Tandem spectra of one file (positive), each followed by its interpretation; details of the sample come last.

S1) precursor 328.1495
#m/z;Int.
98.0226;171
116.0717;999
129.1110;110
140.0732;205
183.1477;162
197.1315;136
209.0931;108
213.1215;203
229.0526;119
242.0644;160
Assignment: Low-mass fragments fit 116.0717 C5H10NO2+. RT = 1.9 min

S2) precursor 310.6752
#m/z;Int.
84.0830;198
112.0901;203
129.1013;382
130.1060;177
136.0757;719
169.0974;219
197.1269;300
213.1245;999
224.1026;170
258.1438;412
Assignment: Not annotated. RT = 1.5 min

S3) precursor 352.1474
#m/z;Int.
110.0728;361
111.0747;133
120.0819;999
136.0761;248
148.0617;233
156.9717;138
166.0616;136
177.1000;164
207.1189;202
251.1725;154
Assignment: Low-mass fragments fit 120.0819 C8H10N+. RT = 1.9 min

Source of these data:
Species: Prevotella disiens
Instrument: maXis
Study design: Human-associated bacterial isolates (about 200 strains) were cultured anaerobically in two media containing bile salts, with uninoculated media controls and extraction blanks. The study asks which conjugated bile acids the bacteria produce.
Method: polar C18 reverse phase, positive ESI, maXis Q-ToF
Time: 72 h anaerobic incubation
Material: bacterial culture
Strain: Prevotella disiens DNF00882
Extract: methanol
Medium: fecal culture medium with bile salts
Title: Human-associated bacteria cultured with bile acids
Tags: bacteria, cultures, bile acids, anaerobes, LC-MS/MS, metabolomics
